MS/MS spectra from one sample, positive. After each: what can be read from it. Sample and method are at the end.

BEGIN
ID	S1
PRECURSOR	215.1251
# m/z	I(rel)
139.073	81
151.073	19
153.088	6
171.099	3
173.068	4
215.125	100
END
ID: [M+H]+ of C7H14N6O2; a weak lead is 2-N,4-N-bis(methoxymethyl)-1,3,5-triazine-2,4,6-triamine, COCNc1nc(N)nc(NCOC)n1 or something close to it. Confidence 0.51. Observed at 2.1 min.
Possible structures for C7H14N6O2 [M+H]+ (probability): 2-N,2-N-bis(methoxymethyl)-1,3,5-triazine-2,4,6-triamine, COCN(COC)c1nc(N)nc(N)n1, p=30% | 2-N,4-N-bis(methoxymethyl)-1,3,5-triazine-2,4,6-triamine, COCNc1nc(N)nc(NCOC)n1, p=30% | none of these, p=40%

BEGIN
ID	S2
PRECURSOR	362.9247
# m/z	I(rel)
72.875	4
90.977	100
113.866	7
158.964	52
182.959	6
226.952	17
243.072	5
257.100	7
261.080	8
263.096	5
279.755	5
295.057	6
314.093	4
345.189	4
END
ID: Likely inorganic or metal-containing ion. Confidence 0.80. Observed at 2.1 min.

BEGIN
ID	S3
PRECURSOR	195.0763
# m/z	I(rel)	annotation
112.978	4
113.964	5
125.071	39	C6H9N2O+ (C3H2O2 lost)
153.066	7	C7H9N2O2+ (C2H2O lost)
155.081	100
195.076	70	precursor
END
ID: Tentative composition C9H11N2O3+. Confidence 0.66. Observed at 2.5 min.

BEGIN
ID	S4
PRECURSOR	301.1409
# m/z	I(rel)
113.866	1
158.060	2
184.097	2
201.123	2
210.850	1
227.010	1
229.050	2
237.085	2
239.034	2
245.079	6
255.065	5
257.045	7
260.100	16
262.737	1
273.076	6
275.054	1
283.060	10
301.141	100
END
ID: Tentative composition C16H22NaO4+. Observed at 2.6 min.

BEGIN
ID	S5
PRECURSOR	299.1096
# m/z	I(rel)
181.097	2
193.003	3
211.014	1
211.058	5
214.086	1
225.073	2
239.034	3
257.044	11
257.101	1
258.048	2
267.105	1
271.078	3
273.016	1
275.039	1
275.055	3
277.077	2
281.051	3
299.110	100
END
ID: Tentative composition C12H20NaO7+. Observed at 2.7 min.

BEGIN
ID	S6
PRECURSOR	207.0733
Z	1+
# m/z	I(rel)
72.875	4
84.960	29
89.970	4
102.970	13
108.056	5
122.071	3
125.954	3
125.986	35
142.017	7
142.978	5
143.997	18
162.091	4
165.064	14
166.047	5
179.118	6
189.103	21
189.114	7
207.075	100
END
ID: Composition C8H12N2NaO3+; not identified further. Another ion of the same compound would help confirm this. Observed at 2.8 min.

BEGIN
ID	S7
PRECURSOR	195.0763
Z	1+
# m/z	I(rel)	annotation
70.065	3	C4H8N+ (C5H3NO3 lost)
71.952	6
112.967	4
112.978	7
113.964	13
125.071	59	C6H9N2O+ (C3H2O2 lost)
126.074	2
130.989	3
153.066	10	C7H9N2O2+ (C2H2O lost)
155.081	67
171.076	2
195.076	100	precursor
END
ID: Tentative composition C9H11N2O3+. Confidence 0.66. Observed at 2.8 min.

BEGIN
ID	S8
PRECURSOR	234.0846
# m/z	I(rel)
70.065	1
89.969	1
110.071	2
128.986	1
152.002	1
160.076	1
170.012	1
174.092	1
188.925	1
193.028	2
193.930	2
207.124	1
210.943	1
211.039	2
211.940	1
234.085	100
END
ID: By mass alone: 110.071 C5H8N3+, 70.065 C4H8N+. Commonly read as 110.071 (histidine immonium), 70.065 (proline immonium), though other structures fit. No formula scored well. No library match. Observed at 2.8 min.

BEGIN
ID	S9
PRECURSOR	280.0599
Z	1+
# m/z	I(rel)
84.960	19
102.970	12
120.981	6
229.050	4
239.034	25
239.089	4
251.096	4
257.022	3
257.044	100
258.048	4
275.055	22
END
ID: Reads as calcium adduct ion (CaC10H14N3O4+). Confidence 0.51. Observed at 3.0 min.

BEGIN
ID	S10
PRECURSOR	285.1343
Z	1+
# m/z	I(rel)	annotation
83.060	1	C4H7N2+
110.071	12	C5H8N3+ (C10H9NO2 lost)
120.081	2	C8H10N+ (C7H7N3O2 lost)
138.066	1	C6H8N3O+ (C9H9NO lost)
166.061	7	C7H8N3O2+ (C8H9N lost)
166.086	1	C9H12NO2+ (C6H5N3 lost)
201.123	1
212.118	7	C13H14N3+ (C2H3NO2 lost)
213.122	1
240.113	1	C14H14N3O+ (CH3NO lost)
241.076	1
257.139	12	C14H17N4O+ (CO lost)
258.143	1
264.069	1
266.139	1
267.077	1
268.108	5	C15H14N3O2+ (NH3 lost)
285.134	100	precursor
END
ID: [M+H]+ of C15H16N4O2; a weak lead is CYCLO(-HIS-PHE), O=C1NC(Cc2cnc[nH]2)C(=O)NC1Cc1ccccc1 or something close to it. Class: Carboxylic acids and derivatives. Confidence 0.63. Observed at 3.1 min.
Possible structures (probability): CYCLO(-HIS-PHE), O=C1NC(Cc2cnc[nH]2)C(=O)NC1Cc1ccccc1 as [M+H]+, p=63% | Phe-his, NC(Cc1ccccc1)C(=O)NC(Cc1cnc[nH]1)C(=O)O as [M+H-H2O]+, p=7% | none of these, p=30%

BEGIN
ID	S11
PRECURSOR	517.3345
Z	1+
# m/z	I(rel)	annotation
82.065	10	C5H8N+
84.081	29	C5H10N+
99.092	8	C5H11N2+
100.076	15	C5H10NO+
102.091	9	C5H12NO+
153.102	14	C8H13N2O+
166.086	9	C9H12NO2+
181.097	62	C9H13N2O2+
199.108	46	C9H15N2O3+
201.123	78	C9H17N2O3+
219.134	30	C9H19N2O4+
283.129	11
316.150	20	C13H22N3O6+
319.234	100	C14H31N4O4+ (C9H14N2O3 lost)
320.237	8
399.224	13	C18H31N4O6+ (C5H14N2O lost)
401.239	13	C18H33N4O6+ (C5H12N2O lost)
517.334	89	precursor
END
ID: [M+H]+ of C23H44N6O7; a weak lead is abloxime / IC202C, NCCCCCN(O)C(=O)CCC(=O)NCCCCCN(O)C(=O)CCC(=O)NCCCCC=NO or something close to it. Confidence 0.65. Observed at 3.2 min.
Possible structures for C23H44N6O7 [M+H]+ (probability): abloxime / IC202C, NCCCCCN(O)C(=O)CCC(=O)NCCCCCN(O)C(=O)CCC(=O)NCCCCC=NO, p=21% | none of these, p=79%

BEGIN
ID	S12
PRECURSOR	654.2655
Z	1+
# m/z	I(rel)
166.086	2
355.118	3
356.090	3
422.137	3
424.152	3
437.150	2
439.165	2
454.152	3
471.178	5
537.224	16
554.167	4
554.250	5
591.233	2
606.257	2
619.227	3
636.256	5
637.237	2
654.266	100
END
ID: Losses from the precursor: NH3 to 637.237, H2O to 636.256, H2O + NH3 to 619.227. Candidate ion formulas, none certain: C33H40N3O11+ 0.47; C34H44N3O6S2+ 0.11. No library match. Observed at 3.3 min.

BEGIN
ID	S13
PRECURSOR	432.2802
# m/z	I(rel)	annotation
87.044	5	C4H7O2+
89.060	100	C4H9O2+ from *CCOCCO
133.086	84	C6H13O3+ from *CCOCCOCCO
177.112	19	C8H17O4+ from *CCOCCOCCOCCO
221.138	4
371.228	3
415.254	16	C18H39O10+ (NH3 lost)
END
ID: [M+NH4]+ of C18H38O10, probably Nonaethylene glycol, OCCOCCOCCOCCOCCOCCOCCOCCOCCO. Class: Organooxygen compounds. Confidence 0.88. Observed at 3.3 min.
Possible structures for C18H38O10 [M+NH4]+ (probability): Nonaethylene glycol, OCCOCCOCCOCCOCCOCCOCCOCCOCCO, p=88% | none of these, p=12%

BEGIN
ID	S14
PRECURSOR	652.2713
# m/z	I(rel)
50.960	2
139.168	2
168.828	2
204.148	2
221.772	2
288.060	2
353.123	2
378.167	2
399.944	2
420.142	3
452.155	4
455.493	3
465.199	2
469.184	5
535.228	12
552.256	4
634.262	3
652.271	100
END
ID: Losses from the precursor: H2O to 634.262. Candidate ion formulas, none certain: C33H43NNaO11+ 0.31. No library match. Observed at 3.4 min.

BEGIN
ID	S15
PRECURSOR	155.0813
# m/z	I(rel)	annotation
70.065	10	C4H8N+ (C3H3NO2 lost)
82.065	3	C5H8N+ (C2H3NO2 lost)
90.948	1
99.092	2	C5H11N2+ (C2O2 lost)
113.964	2
127.086	10	C6H11N2O+ (CO lost)
138.091	1
155.081	100	precursor
END
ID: [M+H]+ of C7H10N2O2; a weak lead is Cyclo-prolylglycine, O=C1NCC(=O)N2CCCC12 or something close to it. Class: Carboxylic acids and derivatives. Confidence 0.65. Observed at 3.5 min.
Possible structures for C7H10N2O2 [M+H]+ (probability): Cyclo-prolylglycine, O=C1NCC(=O)N2CCCC12, p=65% | none of these, p=35%

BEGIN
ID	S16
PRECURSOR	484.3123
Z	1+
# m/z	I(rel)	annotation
84.081	8	C5H10N+
183.113	6	C9H15N2O2+
185.128	8	C9H17N2O2+
201.123	4	C9H17N2O3+
266.186	3	C14H24N3O2+
267.170	11	C14H23N2O3+
284.197	27	C14H26N3O3+
285.181	19	C14H25N2O4+ (C9H17N3O2 lost)
302.207	4	C14H28N3O4+ (C9H14N2O2 lost)
305.035	3
308.076	4
332.053	6
366.202	23	C18H28N3O5+ (C5H14N2O lost)
384.213	4	C18H30N3O6+ (C5H12N2 lost)
384.297	5	C19H38N5O3+ (C4H4O3 lost)
385.280	12	C19H37N4O4+ (C4H5NO2 lost)
466.303	8	C23H40N5O5+ (H2O lost)
484.313	100	precursor
END
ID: Ion C23H42N5O6+, likely [M+H]+ of C23H41N5O6; structure open. Confidence 0.88. Observed at 3.5 min.

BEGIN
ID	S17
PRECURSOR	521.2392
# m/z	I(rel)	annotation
87.044	9	C4H7O2+
89.060	100
90.063	7
131.070	4
133.086	77
134.089	9
177.112	17
221.138	3
261.123	39	C14H17N2O3+
503.307	3
END
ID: [2M+H]+ of C14H16N2O3; a weak lead is cyclo(tyrosyl-prolyl), O=C1NC(Cc2ccc(O)cc2)C(=O)N2CCCC12 or something close to it. Another ion of the same compound would help confirm this. Confidence 0.66. Observed at 3.7 min.

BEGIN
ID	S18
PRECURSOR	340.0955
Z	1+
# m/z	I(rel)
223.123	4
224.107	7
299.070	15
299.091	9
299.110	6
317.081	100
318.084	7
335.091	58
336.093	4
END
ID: Tentative composition C17H15ClN5O+. Another ion of the same compound would help confirm this. Much of the strong signal is not assigned to this ion. Observed at 3.7 min.

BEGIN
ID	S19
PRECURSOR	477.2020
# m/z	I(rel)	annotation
271.096	3
281.081	18	C17H13O4+ (C10H16N2O2 lost)
299.091	100	C17H15O5+ (C10H14N2O lost)
300.095	6
317.102	42	C17H17O6+ (C10H12N2 lost)
END
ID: Tentative composition C27H29N2O6+. Another ion of the same compound would help confirm this. Confidence 0.89. Observed at 3.8 min.

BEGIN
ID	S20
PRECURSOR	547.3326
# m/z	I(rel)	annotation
87.044	12	C4H7O2+
89.060	100	C4H9O2+ from *CCOCCO
131.070	3
133.086	66	C6H13O3+ from *CCOCCOCCO
177.112	13	C8H17O4+ from *CCOCCOCCOCCO
299.091	6
329.101	4
351.052	5
369.063	8
END
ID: [M+H]+ of C24H50O13, probably dodecaethylene glycol, OCCOCCOCCOCCOCCOCCOCCOCCOCCOCCOCCOCCO. Class: Organooxygen compounds. Confidence 0.83. Observed at 3.9 min.
Possible structures for C24H50O13 [M+H]+ (probability): dodecaethylene glycol, OCCOCCOCCOCCOCCOCCOCCOCCOCCOCCOCCOCCO, p=83% | none of these, p=17%

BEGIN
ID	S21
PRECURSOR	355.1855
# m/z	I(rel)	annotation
70.065	4	C4H8N+
97.028	5	C5H5O2+
139.087	6	C7H11N2O+
167.082	5	C8H11N2O2+ (C9H16O4 lost)
194.118	10	C11H16NO2+ (C6H11NO4 lost)
211.144	78	C11H19N2O2+ (C6H8O4 lost)
212.128	11	C11H18NO3+ (C6H9NO3 lost)
212.148	5
221.128	6	C12H17N2O2+ (C5H10O4 lost)
223.144	11	C12H19N2O2+ (C5H8O4 lost)
289.155	3
307.165	5	C16H23N2O4+ (CH4O2 lost)
309.181	65	C16H25N2O4+ (CH2O2 lost)
310.184	7
319.165	64	C17H23N2O4+ (2 H2O lost)
320.168	7
337.175	14	C17H25N2O5+ (H2O lost)
355.186	100	precursor
END
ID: [M+H]+ of C17H26N2O6; a weak lead is CC(C)CC1C(=O)N2CCCC2C2(O)OC(C(=O)O)(C(C)C)C(=O)N12 or something close to it. Confidence 0.50. Observed at 3.9 min.
Possible structures for C17H26N2O6 [M+H]+ (probability): CC(C)CC1C(=O)N2CCCC2C2(O)OC(C(=O)O)(C(C)C)C(=O)N12, p=27% | none of these, p=73%

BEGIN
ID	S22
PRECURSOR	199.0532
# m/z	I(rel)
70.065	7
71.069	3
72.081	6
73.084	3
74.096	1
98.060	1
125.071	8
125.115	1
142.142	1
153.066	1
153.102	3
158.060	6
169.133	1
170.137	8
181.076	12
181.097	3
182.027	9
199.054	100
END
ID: Losses from the precursor: NH3 to 182.027. By mass alone: 153.066 C7H9N2O2+, 125.071 C6H9N2O+, 98.060 C5H8NO+, 72.081 C4H10N+, 70.065 C4H8N+. Commonly read as 70.065 (proline immonium), though other structures fit. No formula scored well. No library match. Observed at 4.1 min.

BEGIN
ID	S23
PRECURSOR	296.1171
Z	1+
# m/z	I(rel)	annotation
96.081	5	C6H10N+
164.093	9	C7H10N5+ (C5H8O2S lost)
194.050	14	C7H8N5S+ (C5H10O2 lost)
208.065	3
212.060	35	C7H10N5OS+ (C5H8O lost)
231.070	5	C11H11N4S+ (CH7NO2 lost)
231.112	14	C11H13N5O+•
232.119	7	C11H14N5O+ (CH4OS lost)
246.081	5	C11H12N5S+ (CH6O2 lost)
248.097	4	C11H14N5S+ (CH4O2 lost)
260.096	18	C12H14N5S+ (2 H2O lost)
263.083	22	C11H13N5OS+•
278.107	100	C12H16N5OS+ (H2O lost)
279.111	8
296.117	16	precursor
END
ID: Tentative composition C12H18N5O2S+. Confidence 0.81. Observed at 4.1 min.

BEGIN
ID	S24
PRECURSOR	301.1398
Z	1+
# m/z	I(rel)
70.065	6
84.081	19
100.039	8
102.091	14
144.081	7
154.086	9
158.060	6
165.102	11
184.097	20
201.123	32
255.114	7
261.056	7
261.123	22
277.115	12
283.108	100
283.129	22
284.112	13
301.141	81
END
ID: Losses from the precursor: H2O to 283.129. By mass alone: 165.102 C9H13N2O+, 154.086 C8H12NO2+, 102.091 C5H12NO+, 100.039 C4H6NO2+, 84.081 C5H10N+, 70.065 C4H8N+. Commonly read as 84.081 (lysine or pipecolate immonium), though other structures fit. No formula scored well. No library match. Observed at 4.2 min.

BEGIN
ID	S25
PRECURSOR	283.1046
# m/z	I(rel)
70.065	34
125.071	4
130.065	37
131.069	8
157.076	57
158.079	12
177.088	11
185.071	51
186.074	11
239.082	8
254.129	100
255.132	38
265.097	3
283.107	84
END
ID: By mass alone: 157.076 C10H9N2+, 130.065 C9H8N+, 70.065 C4H8N+. Commonly read as 130.065 (indole methylene), 70.065 (proline immonium), though other structures fit. No formula scored well. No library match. Observed at 4.6 min.

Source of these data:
Source: Micromonospora chokoriensis
MS platform: Q Exactive
Preparation in this study: Bligh and Dyer liquid-liquid extraction of agar-grown cultures; dried lower layer reconstituted in methanol; LC-MS/MS on Q Exactive.
Medium: A1 agar
Method: Q Exactive
Extract: Bligh and Dyer extraction, lower layer, methanol reconstituted
Title: Micromonospora DesFerrioxamines
